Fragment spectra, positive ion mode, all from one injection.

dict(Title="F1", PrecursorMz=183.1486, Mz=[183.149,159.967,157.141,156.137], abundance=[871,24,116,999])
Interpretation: Ion C10H19N2O+, likely [M+H]+ of C10H18N2O; structure open. This scan alone may not settle the call. Retention time: 201 s.
Fragment ions: 156.137: C9H18NO+ loss of HCN | 183.149: C10H19N2O+ precursor

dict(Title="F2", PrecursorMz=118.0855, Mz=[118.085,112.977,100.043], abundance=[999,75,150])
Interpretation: Tentative composition C5H12NO2+. This scan alone may not settle the call. Retention time: 202 s.

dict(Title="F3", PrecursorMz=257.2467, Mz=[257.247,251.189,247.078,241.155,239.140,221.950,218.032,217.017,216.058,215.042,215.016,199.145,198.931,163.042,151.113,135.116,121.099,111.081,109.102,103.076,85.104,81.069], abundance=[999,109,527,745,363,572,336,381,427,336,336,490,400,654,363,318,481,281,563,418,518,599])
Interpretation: Tentative composition C16H33O2+. This scan alone may not settle the call. Much of the strong signal is not assigned to this ion. Retention time: 203 s.

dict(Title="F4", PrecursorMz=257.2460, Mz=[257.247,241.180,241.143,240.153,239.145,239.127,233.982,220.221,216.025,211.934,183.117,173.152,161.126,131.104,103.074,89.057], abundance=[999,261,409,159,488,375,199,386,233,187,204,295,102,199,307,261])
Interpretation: Tentative composition C16H33O2+. This scan alone may not settle the call. Much of the strong signal is not assigned to this ion. Retention time: 205 s.

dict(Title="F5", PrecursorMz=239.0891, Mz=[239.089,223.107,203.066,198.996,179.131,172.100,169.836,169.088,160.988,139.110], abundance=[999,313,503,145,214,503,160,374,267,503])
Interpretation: Tentative composition C10H16NaO5+. Another ion of the same compound would help confirm this. Retention time: 207 s.

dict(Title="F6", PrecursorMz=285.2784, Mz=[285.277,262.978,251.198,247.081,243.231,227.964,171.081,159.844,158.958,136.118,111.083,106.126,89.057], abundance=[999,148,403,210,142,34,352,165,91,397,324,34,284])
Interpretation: Tentative composition C18H37O2+. This scan alone may not settle the call. Much of the strong signal is not assigned to this ion. Retention time: 210 s.

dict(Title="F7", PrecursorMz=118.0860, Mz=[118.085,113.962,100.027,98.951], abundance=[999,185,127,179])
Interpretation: Tentative composition C5H12NO2+. This scan alone may not settle the call. Retention time: 212 s.

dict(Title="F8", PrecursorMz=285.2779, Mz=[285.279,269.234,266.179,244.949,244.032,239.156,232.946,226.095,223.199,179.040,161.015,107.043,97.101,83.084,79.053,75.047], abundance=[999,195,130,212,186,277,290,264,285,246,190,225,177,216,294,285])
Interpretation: Tentative composition C18H37O2+. This scan alone may not settle the call. Much of the strong signal is not assigned to this ion. Retention time: 214 s.

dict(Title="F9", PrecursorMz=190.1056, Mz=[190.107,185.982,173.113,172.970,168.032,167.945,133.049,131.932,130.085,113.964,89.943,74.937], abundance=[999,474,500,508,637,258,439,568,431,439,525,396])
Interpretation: Tentative composition C8H16NO4+. This scan alone may not settle the call. Much of the strong signal is not assigned to this ion. Retention time: 214 s.

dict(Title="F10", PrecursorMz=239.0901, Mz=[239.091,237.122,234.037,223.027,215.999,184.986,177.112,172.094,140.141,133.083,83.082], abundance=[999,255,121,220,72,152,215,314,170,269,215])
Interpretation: Tentative composition C10H16NaO5+. Another ion of the same compound would help confirm this. Retention time: 217 s.

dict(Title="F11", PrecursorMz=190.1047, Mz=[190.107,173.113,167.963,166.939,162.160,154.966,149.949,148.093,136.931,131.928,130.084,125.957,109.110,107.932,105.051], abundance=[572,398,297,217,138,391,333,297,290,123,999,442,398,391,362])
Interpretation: Mass differences fit C2H4O2 to 130.084. Formula: undetermined. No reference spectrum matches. Retention time: 222 s.

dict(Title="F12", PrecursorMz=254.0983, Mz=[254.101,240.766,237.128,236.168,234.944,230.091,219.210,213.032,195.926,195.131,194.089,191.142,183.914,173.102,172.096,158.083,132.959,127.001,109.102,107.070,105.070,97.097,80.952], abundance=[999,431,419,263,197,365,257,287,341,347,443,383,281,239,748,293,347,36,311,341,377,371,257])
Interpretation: By mass alone: 109.102 C8H13+, 107.070 C4H11O3+. Formula: undetermined. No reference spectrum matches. Retention time: 225 s.

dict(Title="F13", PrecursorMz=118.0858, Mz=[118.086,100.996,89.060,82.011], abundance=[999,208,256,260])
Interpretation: Tentative composition C5H12NO2+. Retention time: 228 s.

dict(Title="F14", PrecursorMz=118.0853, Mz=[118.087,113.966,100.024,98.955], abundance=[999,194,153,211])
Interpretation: Tentative composition C5H12NO2+. This scan alone may not settle the call. Retention time: 231 s.

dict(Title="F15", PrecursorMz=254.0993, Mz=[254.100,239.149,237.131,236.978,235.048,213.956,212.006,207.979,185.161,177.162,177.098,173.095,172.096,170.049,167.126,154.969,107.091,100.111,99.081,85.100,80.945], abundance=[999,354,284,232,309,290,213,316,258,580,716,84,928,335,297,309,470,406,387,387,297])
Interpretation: By mass alone: 100.111 C6H14N+, 85.100 C6H13+. Formula: undetermined. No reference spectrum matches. Retention time: 231 s.

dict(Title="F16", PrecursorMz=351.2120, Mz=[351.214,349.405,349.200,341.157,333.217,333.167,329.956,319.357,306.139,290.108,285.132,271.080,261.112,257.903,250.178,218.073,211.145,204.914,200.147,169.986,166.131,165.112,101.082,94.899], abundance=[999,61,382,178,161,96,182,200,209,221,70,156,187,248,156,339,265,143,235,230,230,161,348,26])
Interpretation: Tentative composition C18H32NaO5+. Another ion of the same compound would help confirm this. Much of the strong signal is not assigned to this ion. Retention time: 232 s.

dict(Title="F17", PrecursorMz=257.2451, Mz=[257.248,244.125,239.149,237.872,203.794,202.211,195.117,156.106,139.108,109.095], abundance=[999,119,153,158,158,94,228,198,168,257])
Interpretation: Tentative composition C16H33O2+. This scan alone may not settle the call. Much of the strong signal is not assigned to this ion. Retention time: 232 s.

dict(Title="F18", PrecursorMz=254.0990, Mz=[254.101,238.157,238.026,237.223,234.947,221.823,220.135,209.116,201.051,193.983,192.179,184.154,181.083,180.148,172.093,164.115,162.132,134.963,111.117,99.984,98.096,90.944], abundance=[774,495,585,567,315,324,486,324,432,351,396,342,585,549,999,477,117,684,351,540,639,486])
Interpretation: By mass alone: 98.096 C6H12N+. Formula: undetermined. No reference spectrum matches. Retention time: 232 s.

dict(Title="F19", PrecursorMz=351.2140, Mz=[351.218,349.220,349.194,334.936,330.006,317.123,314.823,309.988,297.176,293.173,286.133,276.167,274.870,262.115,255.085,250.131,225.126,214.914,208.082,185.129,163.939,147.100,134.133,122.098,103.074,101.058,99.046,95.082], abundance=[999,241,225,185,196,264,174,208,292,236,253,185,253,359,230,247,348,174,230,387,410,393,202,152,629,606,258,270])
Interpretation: Tentative composition C20H31O5+. This scan alone may not settle the call. Much of the strong signal is not assigned to this ion. Retention time: 234 s.

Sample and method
Sample origin: Homo sapiens
Mass spectrometer: maXis
Method: C18 positive ESI, maXis Q-TOF
Material: skin swab, Face
Treatment: personal products before study
Clinical group: healthy
Time: week 0
Title: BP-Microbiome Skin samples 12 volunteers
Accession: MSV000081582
